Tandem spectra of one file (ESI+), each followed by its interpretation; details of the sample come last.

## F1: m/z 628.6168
90.9790,2 158.9662,9 216.9282,3 218.9238,3 226.9538,8 281.2486,4 307.2617,2 308.2999,6 309.3061,3 321.3303,21 [C21H41N2+] 322.3369,4 626.1603,2 626.6016,2 628.6194,100 [precursor]
[M]+ of C41H78N3O; a weak lead is CCCCCCCCC=CCCCCCCCC(=O)NCC[N+]1(C)CCN=C1CCCCCCCC=CCCCCCCCC or something close to it. Likely class: Fatty Acyls. Confidence 0.61. Retention 11.7 min.
Possible structures for C41H78N3O [M]+ (probability): CCCCCCCCC=CCCCCCCCC(=O)NCC[N+]1(C)CCN=C1CCCCCCCC=CCCCCCCCC (0.61); CCCCCCCCC=CCCCCCCCC(=O)NCCN1CC[N+](C)=C1CCCCCCCC=CCCCCCCCC (0.04); none of these (0.35)

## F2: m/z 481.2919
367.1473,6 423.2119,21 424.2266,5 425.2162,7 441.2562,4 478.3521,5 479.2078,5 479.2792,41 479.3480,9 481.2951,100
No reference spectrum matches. Candidate ion formulas, none certain: C25H41N2O7+ 0.09. Retention 8.2 min.

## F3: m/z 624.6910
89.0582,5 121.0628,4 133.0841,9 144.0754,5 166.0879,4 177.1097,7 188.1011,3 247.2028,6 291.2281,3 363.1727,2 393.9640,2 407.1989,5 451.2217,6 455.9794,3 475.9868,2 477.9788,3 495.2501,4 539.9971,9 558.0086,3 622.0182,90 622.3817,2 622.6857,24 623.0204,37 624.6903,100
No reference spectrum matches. No confident formula. Small ions: 144.0754 C5H10N3O2+, 89.0582 C4H9O2+. Retention 6.9 min.

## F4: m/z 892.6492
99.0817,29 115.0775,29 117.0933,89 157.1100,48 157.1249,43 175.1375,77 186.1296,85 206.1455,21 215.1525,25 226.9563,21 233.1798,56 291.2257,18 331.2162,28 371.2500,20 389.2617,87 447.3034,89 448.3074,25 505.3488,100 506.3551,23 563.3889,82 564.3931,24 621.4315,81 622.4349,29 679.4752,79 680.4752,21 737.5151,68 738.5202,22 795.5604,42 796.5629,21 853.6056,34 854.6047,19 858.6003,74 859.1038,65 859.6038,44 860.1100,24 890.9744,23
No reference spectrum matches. No confident formula. Small ions: 115.0775 C6H11O2+. Retention 10.3 min.

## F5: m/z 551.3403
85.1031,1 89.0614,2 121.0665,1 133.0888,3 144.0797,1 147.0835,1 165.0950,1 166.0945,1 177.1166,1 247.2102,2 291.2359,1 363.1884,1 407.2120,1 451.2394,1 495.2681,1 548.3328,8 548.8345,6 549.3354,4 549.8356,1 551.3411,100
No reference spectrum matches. No confident formula. Small ions: 89.0614 C4H9O2+, 85.1031 C6H13+. Retention 7.0 min.

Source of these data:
Sample origin: Homo sapiens
MS platform: impact
Extract: methanol-water (1:1)
Material: feces
Method: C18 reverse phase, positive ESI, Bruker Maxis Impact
Clinical group: type 1 diabetes
Study: SEED Grants - - Fecal
Repository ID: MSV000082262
